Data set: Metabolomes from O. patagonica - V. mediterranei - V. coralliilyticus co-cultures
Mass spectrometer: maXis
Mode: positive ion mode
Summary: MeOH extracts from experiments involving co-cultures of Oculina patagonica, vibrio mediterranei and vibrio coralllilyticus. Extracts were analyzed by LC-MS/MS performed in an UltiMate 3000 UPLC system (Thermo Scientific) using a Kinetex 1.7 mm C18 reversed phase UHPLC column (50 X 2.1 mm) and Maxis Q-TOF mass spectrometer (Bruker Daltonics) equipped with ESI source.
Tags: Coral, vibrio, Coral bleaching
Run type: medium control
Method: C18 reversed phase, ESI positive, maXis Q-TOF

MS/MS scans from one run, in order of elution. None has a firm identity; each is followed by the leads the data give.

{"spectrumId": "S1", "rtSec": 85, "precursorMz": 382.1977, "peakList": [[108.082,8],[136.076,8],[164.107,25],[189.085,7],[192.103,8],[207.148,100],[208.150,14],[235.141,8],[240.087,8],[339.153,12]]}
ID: Ion formula probably C18H28N3O6+. Confidence 0.69.
Assigned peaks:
  108.082 = C7H10N+
  136.076 = C8H10NO+
  164.107 = C10H14NO+
  192.103 = C11H14NO2+
  207.148 = C12H19N2O+
  240.087 = C11H14NO5+
  339.153 = C16H23N2O6+ (loss of C2H5N)

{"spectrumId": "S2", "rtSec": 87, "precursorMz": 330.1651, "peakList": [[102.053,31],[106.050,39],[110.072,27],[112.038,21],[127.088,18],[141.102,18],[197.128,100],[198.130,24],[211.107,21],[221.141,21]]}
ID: Neutral losses: C8H13NO5 to 127.088. Fragments with one fitting formula: 127.088 C6H11N2O+, 106.050 C3H8NO3+. Formula: undetermined. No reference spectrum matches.

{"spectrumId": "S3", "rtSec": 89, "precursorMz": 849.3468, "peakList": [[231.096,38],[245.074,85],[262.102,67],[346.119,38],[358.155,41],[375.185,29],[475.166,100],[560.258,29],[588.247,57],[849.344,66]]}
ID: Ion formula probably C33H53N8O18+. Confidence 0.67.

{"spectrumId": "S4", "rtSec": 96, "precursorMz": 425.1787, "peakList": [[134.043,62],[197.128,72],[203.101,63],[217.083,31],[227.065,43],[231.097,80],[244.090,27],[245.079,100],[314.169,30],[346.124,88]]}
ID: Formula: undetermined. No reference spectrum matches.

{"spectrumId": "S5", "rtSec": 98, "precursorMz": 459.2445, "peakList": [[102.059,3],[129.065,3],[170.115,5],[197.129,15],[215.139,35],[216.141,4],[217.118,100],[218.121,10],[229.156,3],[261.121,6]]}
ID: C20H35N4O8+; most likely C20H34N4O8 as [M+H]+. No structure assigned. Likely class: Polypeptides. Confidence 0.90.
Assigned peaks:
  197.129 = C10H17N2O2+
  215.139 = C10H19N2O3+
  217.118 = C9H17N2O4+
Ranked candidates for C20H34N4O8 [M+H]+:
  CCC(C)C(NC(=O)C(N)CCC(=O)O)C(=O)N1CCCC1C(=O)NC(C(=O)O)C(C)O (in silico) (0.16)
  CC(C)CC(NC(=O)C(N)CCC(=O)O)C(=O)N1CCCC1C(=O)NC(C(=O)O)C(C)O (in silico) (0.04)
  something else (0.80)

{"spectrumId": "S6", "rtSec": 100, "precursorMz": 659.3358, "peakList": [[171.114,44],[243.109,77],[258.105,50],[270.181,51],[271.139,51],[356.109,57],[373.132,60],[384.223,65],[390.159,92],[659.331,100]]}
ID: C27H47N8O11+; most likely C27H46N8O11 as [M+H]+. No structure assigned. Confidence 0.87.
Assigned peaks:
  171.114 = C8H15N2O2+
  258.105 = C5H16N5O7+
  270.181 = C13H24N3O3+
  373.132 = C9H21N6O10+
  659.331 = C27H47N8O11+ precursor
Ranked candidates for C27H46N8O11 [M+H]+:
  CCC(C)C(N)C(=O)NCC(=O)NC(C(=O)NC(CC(N)=O)C(=O)NC(CCC(N)=O)C(=O)NC(CCC(=O)O)C(=O)O)C(C)C (in silico) (0.16)
  something else (0.84)

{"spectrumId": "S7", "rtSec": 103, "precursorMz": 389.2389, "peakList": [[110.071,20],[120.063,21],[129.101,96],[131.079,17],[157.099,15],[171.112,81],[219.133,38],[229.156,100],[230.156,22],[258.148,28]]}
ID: Ion formula probably C17H33N4O6+. This ion alone may not settle the call. Confidence 0.88.
Assigned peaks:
  110.071 = C5H8N3+
  129.101 = C6H13N2O+
  171.112 = C8H15N2O2+
  219.133 = C9H19N2O4+
  229.156 = C11H21N2O3+
  230.156 = C15H20NO+

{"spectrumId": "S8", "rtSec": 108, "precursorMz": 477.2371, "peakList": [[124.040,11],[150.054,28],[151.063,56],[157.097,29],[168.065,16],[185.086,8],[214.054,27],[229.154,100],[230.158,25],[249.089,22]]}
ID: C20H37N4O7S+; most likely C20H36N4O7S as [M+H]+. No structure assigned. Likely class: Polypeptides. Confidence 0.88.
Assigned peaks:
  124.040 = C6H6NO2+
  150.054 = C8H8NO2+
  157.097 = C7H13N2O2+
  168.065 = C8H10NO3+
  185.086 = C7H13N4S+
  214.054 = C9H12NO3S+
  229.154 = C11H21N2O3+
Ranked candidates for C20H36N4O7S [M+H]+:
  CCC(C)C(NC(=O)C1CCCN1C(=O)C(CCS(C)=O)NC(=O)C(N)C(C)O)C(=O)O (in silico) (0.08)
  CC(C)CC(NC(=O)C1CCCN1C(=O)C(CCS(C)=O)NC(=O)C(N)C(C)O)C(=O)O (in silico) (0.03)
  something else (0.89)

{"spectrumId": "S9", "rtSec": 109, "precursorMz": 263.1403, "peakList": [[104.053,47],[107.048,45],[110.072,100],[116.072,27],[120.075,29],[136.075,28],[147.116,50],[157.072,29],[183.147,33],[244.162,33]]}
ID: Fragments with one fitting formula: 116.072 C5H10NO2+. Formula: undetermined. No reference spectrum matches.

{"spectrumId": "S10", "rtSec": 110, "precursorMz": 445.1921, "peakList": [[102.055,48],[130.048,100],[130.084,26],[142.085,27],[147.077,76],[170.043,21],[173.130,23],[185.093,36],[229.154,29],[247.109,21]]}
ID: Fragments with one fitting formula: 102.055 C4H8NO2+. Formula: undetermined. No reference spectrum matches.

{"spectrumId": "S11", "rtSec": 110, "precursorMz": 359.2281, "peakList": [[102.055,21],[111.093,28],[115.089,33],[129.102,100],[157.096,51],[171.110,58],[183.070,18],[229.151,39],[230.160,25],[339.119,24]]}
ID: Ion formula probably C16H31N4O5+. The call may need more than this one scan. Confidence 0.52.
Assigned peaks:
  102.055 = C4H8NO2+
  111.093 = C6H11N2+
  129.102 = C6H13N2O+
  157.096 = C7H13N2O2+

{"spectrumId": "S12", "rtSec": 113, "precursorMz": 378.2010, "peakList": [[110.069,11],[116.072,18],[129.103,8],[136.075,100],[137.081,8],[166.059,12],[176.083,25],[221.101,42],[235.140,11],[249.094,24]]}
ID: C19H28N3O5+; most likely C19H27N3O5 as [M+H]+. No structure assigned. Likely class: Carboxylic acids and derivatives. Confidence 0.90.
Assigned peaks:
  116.072 = C5H10NO2+
  129.103 = C6H13N2O+
  136.075 = C8H10NO+
Ranked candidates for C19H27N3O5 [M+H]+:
  Tyr-Val-Pro, CC(C)C(NC(=O)C(N)Cc1ccc(O)cc1)C(=O)N1CCCC1C(=O)O (0.53)
  Val-Tyr-Pro, CC(C)C(N)C(=O)NC(Cc1ccc(O)cc1)C(=O)N1CCCC1C(=O)O (0.12)
  something else (0.35)

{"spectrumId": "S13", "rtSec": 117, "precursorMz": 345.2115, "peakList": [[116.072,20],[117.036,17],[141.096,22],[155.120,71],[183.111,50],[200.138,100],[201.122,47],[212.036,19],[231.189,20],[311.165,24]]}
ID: Formula: undetermined. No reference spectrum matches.

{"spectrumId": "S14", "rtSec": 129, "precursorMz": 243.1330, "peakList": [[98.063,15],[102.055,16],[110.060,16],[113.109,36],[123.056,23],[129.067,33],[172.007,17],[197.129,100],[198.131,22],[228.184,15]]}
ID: C11H19N2O4+; most likely C11H18N2O4 as [M+H]+. No structure assigned. Some main peaks are unassigned, so the spectrum may be mixed.

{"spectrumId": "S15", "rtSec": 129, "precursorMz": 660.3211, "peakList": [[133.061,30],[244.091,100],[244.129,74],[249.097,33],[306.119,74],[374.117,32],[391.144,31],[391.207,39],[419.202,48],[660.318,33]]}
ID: C27H46N7O12+; most likely C27H45N7O12 as [M+H]+. No structure assigned. Confidence 0.83.
Assigned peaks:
  133.061 = C4H9N2O3+
  660.318 = C27H46N7O12+ precursor

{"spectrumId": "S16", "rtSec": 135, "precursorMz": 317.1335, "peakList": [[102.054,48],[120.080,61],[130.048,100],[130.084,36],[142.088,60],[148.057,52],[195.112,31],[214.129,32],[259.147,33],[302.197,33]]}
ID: Ion formula probably C13H21N2O7+. The call may need more than this one scan.

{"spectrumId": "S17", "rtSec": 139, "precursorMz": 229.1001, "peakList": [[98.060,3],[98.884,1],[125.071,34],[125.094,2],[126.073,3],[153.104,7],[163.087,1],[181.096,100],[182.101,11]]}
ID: Tentatively cyclo(methionylpropyl), CSCCC1NC(=O)C2CCCN2C1=O or a related isomer (C10H16N2O2S, [M+H]+). Confidence 0.60.
Assigned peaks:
  125.071 = C6H9N2O+
  181.096 = C9H13N2O2+ (loss of CH4S)
Ranked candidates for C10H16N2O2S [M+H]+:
  cyclo(methionylpropyl), CSCCC1NC(=O)C2CCCN2C1=O (0.60)
  something else (0.40)

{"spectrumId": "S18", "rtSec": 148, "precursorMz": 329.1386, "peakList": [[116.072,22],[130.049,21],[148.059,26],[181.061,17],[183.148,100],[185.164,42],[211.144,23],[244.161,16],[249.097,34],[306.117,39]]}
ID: Fragments with one fitting formula: 116.072 C5H10NO2+. Formula: undetermined. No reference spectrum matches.

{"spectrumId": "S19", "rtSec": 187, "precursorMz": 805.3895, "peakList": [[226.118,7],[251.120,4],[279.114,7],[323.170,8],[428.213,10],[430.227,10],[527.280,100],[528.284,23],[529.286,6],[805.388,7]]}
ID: C37H57N8O10S+; most likely C37H56N8O10S as [M+H]+. No structure assigned. Confidence 0.85.
Assigned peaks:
  226.118 = C10H16N3O3+
  805.388 = C37H57N8O10S+ precursor
Ranked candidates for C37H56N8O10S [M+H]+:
  CSCCC(N)C(=O)NC(Cc1ccccc1)C(=O)N1CCCC1C(=O)N1CCCC1C(=O)NC(CCC(N)=O)C(=O)NC(CO)C(=O)NC(C(=O)O)C(C)C (in silico) (0.21)
  something else (0.79)

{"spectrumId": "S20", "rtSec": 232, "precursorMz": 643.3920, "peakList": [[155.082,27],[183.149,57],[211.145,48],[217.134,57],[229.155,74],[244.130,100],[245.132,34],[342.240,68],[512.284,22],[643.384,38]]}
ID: Formula: undetermined. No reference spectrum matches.

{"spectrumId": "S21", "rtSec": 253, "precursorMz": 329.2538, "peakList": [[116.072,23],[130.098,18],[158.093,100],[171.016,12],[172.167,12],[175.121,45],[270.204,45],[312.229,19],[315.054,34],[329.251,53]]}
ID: Neutral losses: NH3 to 312.229. Ranked ion formulas (unconfirmed): C16H33N4O3+ (score 0.73, explains 61%). If right, neutral C16H32N4O3, [M+H]+. Under C16H33N4O3+: main product ions: 312.229 C16H30N3O3+, 158.093 C6H12N3O2+, 130.098 C5H12N3O+. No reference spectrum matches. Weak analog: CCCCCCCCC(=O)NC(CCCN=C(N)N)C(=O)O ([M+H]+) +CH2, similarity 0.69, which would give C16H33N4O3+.

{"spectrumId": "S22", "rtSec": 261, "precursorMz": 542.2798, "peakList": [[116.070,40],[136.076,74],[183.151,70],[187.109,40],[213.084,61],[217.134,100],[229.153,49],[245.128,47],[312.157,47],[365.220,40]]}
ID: Fragments with one fitting formula: 116.070 C5H10NO2+. Formula: undetermined. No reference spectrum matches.

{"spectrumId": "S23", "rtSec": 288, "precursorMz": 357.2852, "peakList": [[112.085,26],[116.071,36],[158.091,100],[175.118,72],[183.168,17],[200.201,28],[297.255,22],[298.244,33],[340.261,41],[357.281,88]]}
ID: Neutral losses: NH3 to 340.261. Fragments with one fitting formula: 116.071 C5H10NO2+. Formula: undetermined. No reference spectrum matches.

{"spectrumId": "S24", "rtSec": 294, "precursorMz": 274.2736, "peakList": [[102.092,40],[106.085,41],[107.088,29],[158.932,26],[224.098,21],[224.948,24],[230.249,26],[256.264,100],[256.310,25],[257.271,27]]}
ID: Neutral losses: H2O to 256.264. Ranked ion formulas (unconfirmed): C16H36NO2+ (score 0.77, explains 44%). If right, neutral C16H35NO2, [M+H]+. Under C16H36NO2+: peaks explained: 256.264 C16H34NO+, 230.249 C14H32NO+, 106.085 C4H12NO2+, 102.092 C5H12NO+. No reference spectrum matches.

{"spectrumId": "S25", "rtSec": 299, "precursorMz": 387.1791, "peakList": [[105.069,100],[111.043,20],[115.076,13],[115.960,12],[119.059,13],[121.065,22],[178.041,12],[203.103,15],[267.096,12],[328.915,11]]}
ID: Tentatively Cc1ccc(C2OC3COC(c4ccc(C)cc4)OC3C(C(O)CO)O2)cc1 (C22H26O6, [M+H]+). Confidence 0.56.
Assigned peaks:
  105.069 = C8H9+
  111.043 = C6H7O2+
  115.076 = C6H11O2+
  121.065 = C8H9O+
Ranked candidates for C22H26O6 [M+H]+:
  Cc1ccc(C2OC3COC(c4ccc(C)cc4)OC3C(C(O)CO)O2)cc1 (0.56)
  Cc1ccc(C2OC3COC(c4ccccc4C)OC3C(C(O)CO)O2)cc1 (0.04)
  something else (0.40)

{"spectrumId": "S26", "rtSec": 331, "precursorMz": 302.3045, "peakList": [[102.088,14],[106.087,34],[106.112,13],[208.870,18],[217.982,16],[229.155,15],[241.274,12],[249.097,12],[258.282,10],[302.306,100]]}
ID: Composition C18H40NO2+; not identified further.

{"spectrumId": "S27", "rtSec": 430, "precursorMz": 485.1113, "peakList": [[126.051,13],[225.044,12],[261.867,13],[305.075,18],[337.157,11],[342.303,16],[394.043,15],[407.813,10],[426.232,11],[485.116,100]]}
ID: Ion formula probably C23H21F3N2NaO3S+. This ion alone may not settle the call. Confidence 0.74.
Assigned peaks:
  337.157 = C20H21N2O3+
  485.116 = C23H21F3N2NaO3S+ precursor

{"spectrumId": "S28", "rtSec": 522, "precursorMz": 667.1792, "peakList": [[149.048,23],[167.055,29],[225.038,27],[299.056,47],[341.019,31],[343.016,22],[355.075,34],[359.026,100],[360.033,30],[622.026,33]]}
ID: Likely siloxane background ion. This scan alone may not settle the call. Confidence 0.93.

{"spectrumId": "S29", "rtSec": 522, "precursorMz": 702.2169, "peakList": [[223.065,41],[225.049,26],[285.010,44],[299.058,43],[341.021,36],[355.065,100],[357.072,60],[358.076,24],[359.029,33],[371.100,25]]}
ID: Likely siloxane background ion. This scan alone may not settle the call. Confidence 0.93.

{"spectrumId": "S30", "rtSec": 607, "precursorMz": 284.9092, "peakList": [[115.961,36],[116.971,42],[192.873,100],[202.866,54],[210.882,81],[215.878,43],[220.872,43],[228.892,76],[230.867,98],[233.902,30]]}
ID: Likely inorganic or metal-containing ion. This scan alone may not settle the call. Confidence 0.65.

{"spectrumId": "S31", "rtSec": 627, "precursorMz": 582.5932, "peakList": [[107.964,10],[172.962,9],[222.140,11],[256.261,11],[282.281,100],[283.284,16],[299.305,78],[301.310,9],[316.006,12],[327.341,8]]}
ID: Tentatively N-[2-(hexadecanoylamino)ethyl]octadecanamide, CCCCCCCCCCCCCCCCCC(=O)NCCNC(=O)CCCCCCCCCCCCCCC or a related isomer (C36H72N2O2, [M+NH4]+). This scan alone may not settle the call. Confidence 0.59.
Assigned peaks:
  282.281 = C18H36NO+
  299.305 = C18H39N2O+
Ranked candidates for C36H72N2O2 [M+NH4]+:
  N-[2-(hexadecanoylamino)ethyl]octadecanamide, CCCCCCCCCCCCCCCCCC(=O)NCCNC(=O)CCCCCCCCCCCCCCC (0.59)
  something else (0.41)

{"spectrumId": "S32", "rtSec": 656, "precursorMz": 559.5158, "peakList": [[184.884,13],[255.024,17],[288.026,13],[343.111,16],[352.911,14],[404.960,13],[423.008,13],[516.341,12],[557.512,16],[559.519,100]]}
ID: Ion formula probably C34H68N2NaO2+. This ion alone may not settle the call. Some main peaks are unassigned, so the spectrum may be mixed.

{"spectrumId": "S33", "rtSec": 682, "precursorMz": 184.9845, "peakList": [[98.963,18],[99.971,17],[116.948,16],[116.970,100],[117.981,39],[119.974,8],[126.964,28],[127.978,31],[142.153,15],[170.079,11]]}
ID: Likely inorganic or metal-containing ion. Confidence 0.80.

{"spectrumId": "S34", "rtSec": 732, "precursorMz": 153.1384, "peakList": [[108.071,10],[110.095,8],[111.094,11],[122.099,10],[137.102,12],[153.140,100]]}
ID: Composition C9H17N2+; not identified further.

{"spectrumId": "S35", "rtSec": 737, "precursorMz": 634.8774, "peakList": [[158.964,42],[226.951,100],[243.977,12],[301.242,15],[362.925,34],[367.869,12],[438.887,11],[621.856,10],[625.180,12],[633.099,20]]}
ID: Likely inorganic or metal-containing ion. This scan alone may not settle the call. Confidence 0.78.

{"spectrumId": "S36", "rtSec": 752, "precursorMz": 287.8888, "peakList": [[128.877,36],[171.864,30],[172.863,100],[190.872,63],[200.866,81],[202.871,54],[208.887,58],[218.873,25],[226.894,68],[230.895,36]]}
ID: Ion formula probably C4H5Cl2KNO5S+. This scan alone may not settle the call. Some main peaks are unassigned, so the spectrum may be mixed.
